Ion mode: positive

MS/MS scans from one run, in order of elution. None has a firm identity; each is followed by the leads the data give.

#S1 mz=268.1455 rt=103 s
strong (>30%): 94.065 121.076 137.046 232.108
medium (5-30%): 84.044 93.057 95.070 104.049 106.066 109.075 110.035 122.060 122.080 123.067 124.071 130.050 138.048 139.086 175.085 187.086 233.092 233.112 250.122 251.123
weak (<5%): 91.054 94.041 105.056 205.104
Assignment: Formula: undetermined. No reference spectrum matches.

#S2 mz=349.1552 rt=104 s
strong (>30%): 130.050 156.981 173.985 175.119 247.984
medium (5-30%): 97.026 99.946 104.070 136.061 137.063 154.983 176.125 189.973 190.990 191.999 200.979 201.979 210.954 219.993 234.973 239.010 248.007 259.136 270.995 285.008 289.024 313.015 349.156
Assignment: Low-mass fragments fit 104.070 C4H10NO2+. Formula: undetermined. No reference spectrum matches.

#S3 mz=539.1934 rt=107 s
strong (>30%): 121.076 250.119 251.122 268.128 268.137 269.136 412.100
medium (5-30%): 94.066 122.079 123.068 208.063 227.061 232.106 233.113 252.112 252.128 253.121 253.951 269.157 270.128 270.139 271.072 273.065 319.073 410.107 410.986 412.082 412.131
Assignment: Low-mass fragments fit 122.079 C4H12NO3+, 94.066 C6H8N+. Formula: undetermined. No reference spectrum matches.

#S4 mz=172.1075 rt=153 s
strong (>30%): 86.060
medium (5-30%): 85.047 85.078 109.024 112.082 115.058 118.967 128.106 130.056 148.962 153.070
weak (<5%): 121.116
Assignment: Low-mass fragments fit 86.060 C4H8NO+. Formula: undetermined. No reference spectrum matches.

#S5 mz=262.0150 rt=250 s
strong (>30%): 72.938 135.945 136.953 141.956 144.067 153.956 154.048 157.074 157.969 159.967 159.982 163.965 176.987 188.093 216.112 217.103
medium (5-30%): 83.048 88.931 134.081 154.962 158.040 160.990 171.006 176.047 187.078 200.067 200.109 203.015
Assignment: Formula: undetermined. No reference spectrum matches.

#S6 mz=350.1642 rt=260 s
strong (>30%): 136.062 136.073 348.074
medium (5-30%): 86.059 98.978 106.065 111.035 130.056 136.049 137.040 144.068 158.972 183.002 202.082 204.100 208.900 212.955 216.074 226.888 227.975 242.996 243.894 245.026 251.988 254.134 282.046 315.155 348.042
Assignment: Low-mass fragments fit 86.059 C4H8NO+. Formula: undetermined. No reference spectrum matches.

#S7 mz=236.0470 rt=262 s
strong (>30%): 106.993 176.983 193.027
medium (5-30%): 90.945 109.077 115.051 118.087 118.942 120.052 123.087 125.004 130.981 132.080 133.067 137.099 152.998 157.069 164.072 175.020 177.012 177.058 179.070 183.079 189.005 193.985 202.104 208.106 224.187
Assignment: Low-mass fragments fit 109.077 C6H9N2+. Formula: undetermined. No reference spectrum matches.

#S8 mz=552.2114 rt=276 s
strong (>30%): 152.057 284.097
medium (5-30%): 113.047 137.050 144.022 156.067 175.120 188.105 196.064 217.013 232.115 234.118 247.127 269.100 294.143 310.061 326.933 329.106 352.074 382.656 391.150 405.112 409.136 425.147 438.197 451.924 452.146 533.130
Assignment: Ranked ion formulas (unconfirmed): C30H36NO5P2+ (score 0.15, explains 91%). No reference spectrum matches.

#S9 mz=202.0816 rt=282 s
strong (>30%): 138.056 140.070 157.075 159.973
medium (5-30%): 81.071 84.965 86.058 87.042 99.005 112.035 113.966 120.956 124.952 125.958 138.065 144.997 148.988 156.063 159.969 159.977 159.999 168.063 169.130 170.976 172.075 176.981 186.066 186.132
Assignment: Neutral losses: CH2O2 + H2O to 138.065. Formula: undetermined. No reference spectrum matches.

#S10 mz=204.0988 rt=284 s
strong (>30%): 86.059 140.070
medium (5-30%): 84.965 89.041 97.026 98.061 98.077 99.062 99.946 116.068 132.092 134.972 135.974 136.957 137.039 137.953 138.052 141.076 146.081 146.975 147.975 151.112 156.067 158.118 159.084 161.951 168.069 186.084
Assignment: Low-mass fragments fit 86.059 C4H8NO+. Ranked ion formulas (unconfirmed): C7H14N3O4+ (score 0.24, explains 44%). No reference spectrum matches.

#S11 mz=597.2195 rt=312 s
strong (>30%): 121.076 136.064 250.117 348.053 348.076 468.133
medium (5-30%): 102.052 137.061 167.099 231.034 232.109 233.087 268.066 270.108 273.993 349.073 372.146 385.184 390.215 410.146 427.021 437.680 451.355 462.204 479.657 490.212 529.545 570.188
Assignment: Ranked ion formulas (unconfirmed): C23H37N2O16+ (score 0.13, explains 85%). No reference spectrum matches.

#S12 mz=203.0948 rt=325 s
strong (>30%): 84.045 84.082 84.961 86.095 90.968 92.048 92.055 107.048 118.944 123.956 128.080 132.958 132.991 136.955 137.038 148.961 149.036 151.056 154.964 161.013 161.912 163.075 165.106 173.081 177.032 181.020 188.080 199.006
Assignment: Neutral losses: CH2O to 173.081. Low-mass fragments fit 86.095 C5H12N+, 84.082 C5H10N+. Formula: undetermined. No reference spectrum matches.

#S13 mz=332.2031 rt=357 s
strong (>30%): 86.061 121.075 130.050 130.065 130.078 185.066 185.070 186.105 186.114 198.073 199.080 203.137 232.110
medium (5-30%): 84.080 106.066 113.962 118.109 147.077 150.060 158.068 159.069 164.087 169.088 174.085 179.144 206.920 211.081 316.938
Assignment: Low-mass fragments fit 86.061 C4H8NO+, 84.080 C5H10N+. Formula: undetermined. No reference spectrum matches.

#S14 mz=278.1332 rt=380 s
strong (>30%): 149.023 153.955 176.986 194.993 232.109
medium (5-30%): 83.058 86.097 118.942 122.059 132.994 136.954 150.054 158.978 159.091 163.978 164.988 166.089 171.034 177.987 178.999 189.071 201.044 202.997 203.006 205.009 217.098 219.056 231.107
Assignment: Neutral losses: C3H9N to 219.056. Low-mass fragments fit 86.097 C5H12N+. Formula: undetermined. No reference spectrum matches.

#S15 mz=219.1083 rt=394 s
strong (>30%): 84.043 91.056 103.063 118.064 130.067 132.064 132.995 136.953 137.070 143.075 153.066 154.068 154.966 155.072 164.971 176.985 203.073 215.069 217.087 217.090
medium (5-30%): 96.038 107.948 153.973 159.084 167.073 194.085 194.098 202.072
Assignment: Neutral losses: C2H4O2 to 159.084. Low-mass fragments fit 132.064 C5H10NO3+. Formula: undetermined. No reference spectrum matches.
